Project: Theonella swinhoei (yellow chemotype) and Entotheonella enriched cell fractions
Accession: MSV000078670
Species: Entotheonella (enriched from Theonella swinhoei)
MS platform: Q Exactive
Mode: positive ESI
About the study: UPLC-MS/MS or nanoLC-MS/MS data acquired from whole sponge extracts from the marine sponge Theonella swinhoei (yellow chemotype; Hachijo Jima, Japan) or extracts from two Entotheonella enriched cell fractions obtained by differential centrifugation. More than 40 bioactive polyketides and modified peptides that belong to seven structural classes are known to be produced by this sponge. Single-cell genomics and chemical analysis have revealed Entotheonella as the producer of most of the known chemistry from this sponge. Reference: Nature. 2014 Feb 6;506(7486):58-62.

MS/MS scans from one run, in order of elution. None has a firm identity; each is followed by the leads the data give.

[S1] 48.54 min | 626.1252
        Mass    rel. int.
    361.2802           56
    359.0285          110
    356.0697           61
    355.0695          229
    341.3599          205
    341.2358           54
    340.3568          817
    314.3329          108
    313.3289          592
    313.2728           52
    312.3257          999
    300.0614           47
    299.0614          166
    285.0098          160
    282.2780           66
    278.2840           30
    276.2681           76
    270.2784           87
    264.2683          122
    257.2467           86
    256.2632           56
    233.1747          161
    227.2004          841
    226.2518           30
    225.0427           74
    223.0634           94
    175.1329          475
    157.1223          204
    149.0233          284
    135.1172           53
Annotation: Reads as siloxane background ion. A better scan would help confirm this. (p = 0.93)

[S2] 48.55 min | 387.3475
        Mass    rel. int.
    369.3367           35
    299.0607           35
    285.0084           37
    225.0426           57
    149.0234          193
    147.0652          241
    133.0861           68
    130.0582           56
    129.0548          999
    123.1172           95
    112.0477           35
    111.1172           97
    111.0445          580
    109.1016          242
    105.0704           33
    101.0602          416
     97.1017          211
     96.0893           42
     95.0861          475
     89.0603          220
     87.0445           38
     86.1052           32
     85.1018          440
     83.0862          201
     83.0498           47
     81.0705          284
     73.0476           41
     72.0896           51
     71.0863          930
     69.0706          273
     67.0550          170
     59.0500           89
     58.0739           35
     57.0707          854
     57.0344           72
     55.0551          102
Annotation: Low-mass fragments fit 129.0548 C6H9O3+, 123.1172 C9H15+, 111.1172 C8H15+, 111.0445 C6H7O2+, 109.1016 C8H13+, 101.0602 C5H9O2+, 97.1017 C7H13+, 95.0861 C7H11+, 89.0603 C4H9O2+, 85.1018 C6H13+, 83.0862 C6H11+, 81.0705 C6H9+, 71.0863 C5H11+, 69.0706 C5H9+, 67.0550 C5H7+, 59.0500 C3H7O+.

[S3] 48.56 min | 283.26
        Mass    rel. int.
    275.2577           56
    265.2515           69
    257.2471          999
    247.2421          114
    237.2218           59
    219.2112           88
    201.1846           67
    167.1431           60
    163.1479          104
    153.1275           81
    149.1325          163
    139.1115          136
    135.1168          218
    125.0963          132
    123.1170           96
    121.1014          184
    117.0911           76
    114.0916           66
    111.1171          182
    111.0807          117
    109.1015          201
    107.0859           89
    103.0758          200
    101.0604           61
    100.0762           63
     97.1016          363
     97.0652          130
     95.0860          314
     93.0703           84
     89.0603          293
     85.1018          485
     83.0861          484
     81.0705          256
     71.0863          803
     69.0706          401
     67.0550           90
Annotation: Low-mass fragments fit 83.0861 C6H11+, 81.0705 C6H9+, 71.0863 C5H11+, 69.0706 C5H9+, 67.0550 C5H7+.

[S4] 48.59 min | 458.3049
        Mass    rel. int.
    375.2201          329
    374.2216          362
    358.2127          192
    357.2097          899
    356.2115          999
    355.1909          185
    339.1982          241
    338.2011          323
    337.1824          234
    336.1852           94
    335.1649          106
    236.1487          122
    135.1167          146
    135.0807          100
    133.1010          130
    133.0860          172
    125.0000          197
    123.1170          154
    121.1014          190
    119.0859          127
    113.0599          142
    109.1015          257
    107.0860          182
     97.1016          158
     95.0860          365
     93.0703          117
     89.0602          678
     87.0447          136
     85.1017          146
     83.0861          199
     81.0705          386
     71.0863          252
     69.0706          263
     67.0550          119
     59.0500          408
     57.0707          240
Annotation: Low-mass fragments fit 135.0807 C9H11O+, 123.1170 C9H15+, 121.1014 C9H13+, 119.0859 C9H11+, 113.0599 C6H9O2+, 109.1015 C8H13+, 107.0860 C8H11+, 97.1016 C7H13+, 95.0860 C7H11+, 93.0703 C7H9+, 89.0602 C4H9O2+, 87.0447 C4H7O2+, 85.1017 C6H13+, 83.0861 C6H11+, 81.0705 C6H9+, 71.0863 C5H11+, 69.0706 C5H9+, 67.0550 C5H7+, 59.0500 C3H7O+, 57.0707 C4H9+.

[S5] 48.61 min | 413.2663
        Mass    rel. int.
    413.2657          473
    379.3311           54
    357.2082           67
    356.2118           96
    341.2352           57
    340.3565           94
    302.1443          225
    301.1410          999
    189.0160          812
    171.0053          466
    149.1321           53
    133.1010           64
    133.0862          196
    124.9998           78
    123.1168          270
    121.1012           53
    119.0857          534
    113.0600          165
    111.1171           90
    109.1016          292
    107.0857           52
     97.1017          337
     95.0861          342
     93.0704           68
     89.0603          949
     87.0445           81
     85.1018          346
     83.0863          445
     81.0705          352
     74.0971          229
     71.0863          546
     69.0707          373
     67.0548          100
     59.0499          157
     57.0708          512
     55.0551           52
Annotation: Low-mass fragments fit 123.1168 C9H15+, 121.1012 C9H13+, 119.0857 C9H11+, 113.0600 C6H9O2+, 111.1171 C8H15+, 109.1016 C8H13+, 107.0857 C8H11+, 97.1017 C7H13+, 95.0861 C7H11+, 93.0704 C7H9+, 89.0603 C4H9O2+, 87.0445 C4H7O2+, 85.1018 C6H13+, 83.0863 C6H11+, 81.0705 C6H9+, 74.0971 C4H12N+, 71.0863 C5H11+, 69.0707 C5H9+, 67.0548 C5H7+, 59.0499 C3H7O+.

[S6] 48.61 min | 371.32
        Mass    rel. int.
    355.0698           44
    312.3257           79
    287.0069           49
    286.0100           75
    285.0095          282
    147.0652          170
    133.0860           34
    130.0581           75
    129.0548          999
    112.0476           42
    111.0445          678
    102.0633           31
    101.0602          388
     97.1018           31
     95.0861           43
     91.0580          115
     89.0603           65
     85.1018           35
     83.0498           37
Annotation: Low-mass fragments fit 129.0548 C6H9O3+, 111.0445 C6H7O2+, 101.0602 C5H9O2+, 89.0603 C4H9O2+.

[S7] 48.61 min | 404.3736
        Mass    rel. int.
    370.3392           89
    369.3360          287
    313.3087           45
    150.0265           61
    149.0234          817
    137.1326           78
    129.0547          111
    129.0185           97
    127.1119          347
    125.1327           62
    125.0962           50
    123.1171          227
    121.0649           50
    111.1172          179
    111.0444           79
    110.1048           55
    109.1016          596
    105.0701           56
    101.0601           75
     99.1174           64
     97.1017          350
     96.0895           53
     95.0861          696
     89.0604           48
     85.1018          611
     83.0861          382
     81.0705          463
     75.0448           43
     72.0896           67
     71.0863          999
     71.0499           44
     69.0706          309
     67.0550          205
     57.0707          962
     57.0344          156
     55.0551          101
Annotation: Low-mass fragments fit 137.1326 C10H17+, 127.1119 C8H15O+, 125.1327 C9H17+, 123.1171 C9H15+, 111.1172 C8H15+, 111.0444 C6H7O2+, 109.1016 C8H13+, 105.0701 C8H9+, 101.0601 C5H9O2+, 99.1174 C7H15+, 97.1017 C7H13+, 95.0861 C7H11+, 85.1018 C6H13+, 83.0861 C6H11+, 81.0705 C6H9+, 71.0863 C5H11+, 69.0706 C5H9+, 67.0550 C5H7+.

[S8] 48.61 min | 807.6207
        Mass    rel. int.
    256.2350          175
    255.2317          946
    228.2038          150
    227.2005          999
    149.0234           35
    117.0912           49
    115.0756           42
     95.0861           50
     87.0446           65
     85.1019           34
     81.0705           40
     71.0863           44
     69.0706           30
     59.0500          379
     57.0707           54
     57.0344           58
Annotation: Low-mass fragments fit 95.0861 C7H11+, 87.0446 C4H7O2+, 59.0500 C3H7O+, 57.0707 C4H9+.

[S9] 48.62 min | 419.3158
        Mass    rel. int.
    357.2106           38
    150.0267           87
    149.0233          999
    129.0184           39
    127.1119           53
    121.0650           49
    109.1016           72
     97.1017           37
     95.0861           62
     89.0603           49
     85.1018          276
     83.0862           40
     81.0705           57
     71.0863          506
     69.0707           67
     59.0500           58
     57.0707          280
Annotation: Low-mass fragments fit 127.1119 C8H15O+, 109.1016 C8H13+, 95.0861 C7H11+, 85.1018 C6H13+, 81.0705 C6H9+, 71.0863 C5H11+, 69.0707 C5H9+, 59.0500 C3H7O+, 57.0707 C4H9+.

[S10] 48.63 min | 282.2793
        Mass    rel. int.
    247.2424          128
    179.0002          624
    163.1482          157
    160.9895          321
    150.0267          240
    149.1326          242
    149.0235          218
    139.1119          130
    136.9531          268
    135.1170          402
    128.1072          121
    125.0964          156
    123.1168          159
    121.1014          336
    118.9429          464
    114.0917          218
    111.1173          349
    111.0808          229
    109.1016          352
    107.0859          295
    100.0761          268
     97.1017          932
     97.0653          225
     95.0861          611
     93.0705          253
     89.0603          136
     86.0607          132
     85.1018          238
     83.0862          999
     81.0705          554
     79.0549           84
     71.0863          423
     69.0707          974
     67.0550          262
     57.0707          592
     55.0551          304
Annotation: Low-mass fragments fit 139.1119 C9H15O+, 128.1072 C7H14NO+, 125.0964 C8H13O+, 123.1168 C9H15+, 114.0917 C6H12NO+, 111.1173 C8H15+, 111.0808 C7H11O+, 109.1016 C8H13+, 100.0761 C5H10NO+, 97.1017 C7H13+, 97.0653 C6H9O+, 95.0861 C7H11+, 86.0607 C4H8NO+, 85.1018 C6H13+, 83.0862 C6H11+, 81.0705 C6H9+, 79.0549 C6H7+, 71.0863 C5H11+, 69.0707 C5H9+, 67.0550 C5H7+.

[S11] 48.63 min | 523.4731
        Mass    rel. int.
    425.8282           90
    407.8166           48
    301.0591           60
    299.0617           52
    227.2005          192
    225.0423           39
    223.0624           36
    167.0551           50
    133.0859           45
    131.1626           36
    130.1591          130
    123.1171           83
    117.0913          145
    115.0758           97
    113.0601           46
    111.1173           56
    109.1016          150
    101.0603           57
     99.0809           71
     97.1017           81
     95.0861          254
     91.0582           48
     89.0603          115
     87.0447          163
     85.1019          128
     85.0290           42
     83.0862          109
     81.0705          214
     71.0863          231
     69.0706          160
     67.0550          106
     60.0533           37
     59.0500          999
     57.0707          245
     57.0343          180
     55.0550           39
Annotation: Low-mass fragments fit 130.1591 C8H20N+, 123.1171 C9H15+, 117.0913 C6H13O2+, 115.0758 C6H11O2+, 111.1173 C8H15+, 109.1016 C8H13+, 101.0603 C5H9O2+, 99.0809 C6H11O+, 97.1017 C7H13+, 95.0861 C7H11+, 89.0603 C4H9O2+, 87.0447 C4H7O2+, 85.1019 C6H13+, 83.0862 C6H11+, 81.0705 C6H9+, 71.0863 C5H11+, 69.0706 C5H9+, 67.0550 C5H7+, 59.0500 C3H7O+, 57.0343 C3H5O+.

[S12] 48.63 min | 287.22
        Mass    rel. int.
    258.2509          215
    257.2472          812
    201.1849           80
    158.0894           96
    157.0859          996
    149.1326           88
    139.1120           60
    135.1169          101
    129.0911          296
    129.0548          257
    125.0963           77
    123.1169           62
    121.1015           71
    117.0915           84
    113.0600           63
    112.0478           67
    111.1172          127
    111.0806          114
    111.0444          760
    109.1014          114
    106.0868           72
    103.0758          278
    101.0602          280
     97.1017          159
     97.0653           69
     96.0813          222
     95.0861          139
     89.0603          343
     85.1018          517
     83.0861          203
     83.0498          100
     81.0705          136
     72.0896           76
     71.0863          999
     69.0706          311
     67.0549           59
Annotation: Low-mass fragments fit 139.1120 C9H15O+, 129.0548 C6H9O3+, 125.0963 C8H13O+, 123.1169 C9H15+, 113.0600 C6H9O2+, 111.0806 C7H11O+, 109.1014 C8H13+, 96.0813 C6H10N+, 85.1018 C6H13+, 83.0861 C6H11+, 83.0498 C5H7O+, 81.0705 C6H9+, 71.0863 C5H11+, 69.0706 C5H9+, 67.0549 C5H7+.

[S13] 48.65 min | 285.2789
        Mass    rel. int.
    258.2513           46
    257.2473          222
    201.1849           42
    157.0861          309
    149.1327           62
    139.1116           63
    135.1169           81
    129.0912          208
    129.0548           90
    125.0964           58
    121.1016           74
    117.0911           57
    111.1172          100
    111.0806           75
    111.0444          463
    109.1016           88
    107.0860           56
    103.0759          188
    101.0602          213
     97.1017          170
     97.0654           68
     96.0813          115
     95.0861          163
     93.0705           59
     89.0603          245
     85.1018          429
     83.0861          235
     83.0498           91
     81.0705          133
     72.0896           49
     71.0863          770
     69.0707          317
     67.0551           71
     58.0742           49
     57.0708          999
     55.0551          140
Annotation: Low-mass fragments fit 129.0912 C7H13O2+, 117.0911 C6H13O2+, 111.1172 C8H15+, 103.0759 C5H11O2+, 101.0602 C5H9O2+, 97.1017 C7H13+, 89.0603 C4H9O2+, 85.1018 C6H13+, 83.0861 C6H11+, 83.0498 C5H7O+, 81.0705 C6H9+, 71.0863 C5H11+, 69.0707 C5H9+.

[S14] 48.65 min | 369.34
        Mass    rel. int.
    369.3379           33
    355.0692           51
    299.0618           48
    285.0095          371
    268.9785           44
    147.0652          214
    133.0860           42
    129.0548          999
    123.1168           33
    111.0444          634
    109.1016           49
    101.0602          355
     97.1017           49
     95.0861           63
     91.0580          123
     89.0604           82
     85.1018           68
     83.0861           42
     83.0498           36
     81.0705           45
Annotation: Low-mass fragments fit 129.0548 C6H9O3+, 111.0444 C6H7O2+, 101.0602 C5H9O2+, 95.0861 C7H11+, 89.0604 C4H9O2+, 85.1018 C6H13+.

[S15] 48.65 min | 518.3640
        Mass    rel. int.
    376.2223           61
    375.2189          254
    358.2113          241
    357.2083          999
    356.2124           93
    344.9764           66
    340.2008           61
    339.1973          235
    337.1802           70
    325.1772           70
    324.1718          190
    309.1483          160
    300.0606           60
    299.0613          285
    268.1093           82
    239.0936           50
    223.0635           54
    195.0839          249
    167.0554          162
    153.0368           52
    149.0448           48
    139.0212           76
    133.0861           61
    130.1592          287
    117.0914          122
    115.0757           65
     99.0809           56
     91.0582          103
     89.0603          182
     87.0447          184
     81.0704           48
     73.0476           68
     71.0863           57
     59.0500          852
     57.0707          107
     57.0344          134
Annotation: Low-mass fragments fit 130.1592 C8H20N+, 117.0914 C6H13O2+, 115.0757 C6H11O2+, 99.0809 C6H11O+, 89.0603 C4H9O2+, 87.0447 C4H7O2+, 71.0863 C5H11+, 59.0500 C3H7O+.

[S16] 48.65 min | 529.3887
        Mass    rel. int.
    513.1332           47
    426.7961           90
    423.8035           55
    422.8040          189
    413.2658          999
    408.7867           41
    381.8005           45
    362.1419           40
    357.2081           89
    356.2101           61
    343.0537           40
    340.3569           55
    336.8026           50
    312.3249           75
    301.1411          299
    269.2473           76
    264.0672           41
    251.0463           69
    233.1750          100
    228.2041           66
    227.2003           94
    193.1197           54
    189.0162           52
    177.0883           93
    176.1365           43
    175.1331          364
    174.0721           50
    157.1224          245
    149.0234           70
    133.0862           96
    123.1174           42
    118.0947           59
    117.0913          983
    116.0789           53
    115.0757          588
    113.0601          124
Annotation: Low-mass fragments fit 117.0913 C6H13O2+, 115.0757 C6H11O2+, 113.0601 C6H9O2+.
